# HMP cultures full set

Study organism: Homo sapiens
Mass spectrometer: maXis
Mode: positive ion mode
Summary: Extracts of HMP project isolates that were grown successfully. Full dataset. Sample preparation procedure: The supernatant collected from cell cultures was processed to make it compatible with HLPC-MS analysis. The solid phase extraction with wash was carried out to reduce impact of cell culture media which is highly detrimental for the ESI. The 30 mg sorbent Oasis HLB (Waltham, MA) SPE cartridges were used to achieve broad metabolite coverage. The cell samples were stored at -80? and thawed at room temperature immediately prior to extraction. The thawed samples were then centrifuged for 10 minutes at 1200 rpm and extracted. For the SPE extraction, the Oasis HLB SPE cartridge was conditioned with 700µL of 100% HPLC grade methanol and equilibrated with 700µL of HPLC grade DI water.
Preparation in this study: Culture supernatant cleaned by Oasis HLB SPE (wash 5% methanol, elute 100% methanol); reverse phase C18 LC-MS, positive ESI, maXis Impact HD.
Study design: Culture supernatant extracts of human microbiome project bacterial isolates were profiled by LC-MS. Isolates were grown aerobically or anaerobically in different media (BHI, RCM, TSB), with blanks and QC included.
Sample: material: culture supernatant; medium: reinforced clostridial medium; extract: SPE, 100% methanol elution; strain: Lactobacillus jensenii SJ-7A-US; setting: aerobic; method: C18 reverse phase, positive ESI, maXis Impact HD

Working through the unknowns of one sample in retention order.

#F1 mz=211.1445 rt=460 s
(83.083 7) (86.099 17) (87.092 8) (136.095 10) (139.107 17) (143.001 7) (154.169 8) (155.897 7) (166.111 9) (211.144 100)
Composition C11H19N2O2+; not identified further. A better scan would help confirm this.

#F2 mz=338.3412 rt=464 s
(83.085 14) [C6H11+] (85.101 10) [C6H13+] (95.086 9) [C7H11+] (111.117 9) [C8H15+] (114.095 9) (123.116 10) [C9H15+] (125.136 9) (303.303 14) [C22H39+ (H2O + NH3 lost)] (321.317 21) [C22H41O+ (NH3 lost)] (338.342 100) [C22H44NO+ precursor]
Probably FA 22:1 amide, C22H43NO, as [M+H]+.

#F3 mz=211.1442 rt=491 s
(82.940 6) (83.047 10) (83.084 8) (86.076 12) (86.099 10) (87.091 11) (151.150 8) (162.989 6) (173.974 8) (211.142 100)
Composition C11H19N2O2+; not identified further. A better scan would help confirm this.

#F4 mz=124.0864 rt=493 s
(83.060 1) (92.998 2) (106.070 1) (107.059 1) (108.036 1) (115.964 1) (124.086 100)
Composition C6H10N3+; not identified further.

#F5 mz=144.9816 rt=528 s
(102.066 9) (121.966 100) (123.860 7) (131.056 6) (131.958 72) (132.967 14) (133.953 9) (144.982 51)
Reads as iron adduct ion (FeC3H7NO2+).

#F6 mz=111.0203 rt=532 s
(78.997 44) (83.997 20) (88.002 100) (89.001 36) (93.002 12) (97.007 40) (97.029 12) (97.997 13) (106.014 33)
Ion formula probably C2H8O3P+. A better scan would help confirm this. Some main peaks are unassigned, so the spectrum may be mixed.

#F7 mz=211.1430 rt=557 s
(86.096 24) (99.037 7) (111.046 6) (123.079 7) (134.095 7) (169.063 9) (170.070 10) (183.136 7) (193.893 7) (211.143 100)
Composition C11H19N2O2+; not identified further. A better scan would help confirm this.

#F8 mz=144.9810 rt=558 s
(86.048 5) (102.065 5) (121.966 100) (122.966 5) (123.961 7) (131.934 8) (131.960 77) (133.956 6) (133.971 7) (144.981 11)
Reads as inorganic or metal-containing ion.

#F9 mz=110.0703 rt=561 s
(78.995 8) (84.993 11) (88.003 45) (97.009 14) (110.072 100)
Composition C5H8N3+; not identified further. A better scan would help confirm this.

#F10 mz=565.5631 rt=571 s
(281.294 26) [C18H37N2+] (282.277 100) [C18H36NO+] (283.282 14) (299.305 29) [C18H39N2O+] (309.329 25) (310.309 98) [C20H40NO+] (311.312 17) (327.339 45) (328.339 12) (565.565 59) [C36H73N2O2+ precursor]
[M+H]+ of C36H72N2O2; probably N-[2-(hexadecanoylamino)ethyl]octadecanamide, CCCCCCCCCCCCCCCCCC(=O)NCCNC(=O)CCCCCCCCCCCCCCC or a near isomer. Class: Fatty Acyls. A better scan would help confirm this.
Structure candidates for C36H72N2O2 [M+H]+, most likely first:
  N-[2-(hexadecanoylamino)ethyl]octadecanamide, CCCCCCCCCCCCCCCCCC(=O)NCCNC(=O)CCCCCCCCCCCCCCC, p=72%
  none of these, p=28%

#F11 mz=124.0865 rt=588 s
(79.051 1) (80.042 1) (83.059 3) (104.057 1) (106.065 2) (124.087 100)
Composition C6H10N3+; not identified further.

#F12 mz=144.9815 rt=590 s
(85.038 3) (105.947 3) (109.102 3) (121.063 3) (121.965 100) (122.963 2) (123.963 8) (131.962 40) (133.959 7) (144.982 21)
Reads as inorganic or metal-containing ion.

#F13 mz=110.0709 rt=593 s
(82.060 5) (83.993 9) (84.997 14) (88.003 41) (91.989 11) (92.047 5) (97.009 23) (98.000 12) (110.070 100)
Composition C5H8N3+; not identified further. A better scan would help confirm this.

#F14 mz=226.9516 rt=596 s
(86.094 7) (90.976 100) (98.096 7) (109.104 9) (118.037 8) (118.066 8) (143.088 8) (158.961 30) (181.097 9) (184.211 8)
Reads as salt cluster ion (C3HO4F3Na3+). A better scan would help confirm this.

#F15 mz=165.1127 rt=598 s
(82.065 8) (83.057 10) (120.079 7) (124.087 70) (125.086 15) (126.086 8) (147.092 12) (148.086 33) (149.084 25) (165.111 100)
Precursor loses NH3 to 148.086. Low-mass fragments fit 82.065 C5H8N+.

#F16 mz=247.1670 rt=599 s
(121.075 9) [C7H9N2+] (124.087 100) [C6H10N3+] (125.090 20) (140.147 7) (148.090 27) (161.075 10) (165.114 24) [C8H13N4+ (C4H6N2 lost)] (188.122 8) (192.082 8) (247.169 14) [C12H19N6+ precursor]
Composition C12H19N6+; not identified further. A better scan would help confirm this.

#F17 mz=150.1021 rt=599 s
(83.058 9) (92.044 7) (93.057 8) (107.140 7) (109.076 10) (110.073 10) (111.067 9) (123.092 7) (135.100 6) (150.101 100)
Composition C8H12N3+; not identified further. A better scan would help confirm this.

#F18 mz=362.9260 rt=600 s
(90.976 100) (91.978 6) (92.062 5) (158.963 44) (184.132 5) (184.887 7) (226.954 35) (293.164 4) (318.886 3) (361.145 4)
Reads as inorganic or metal-containing ion.
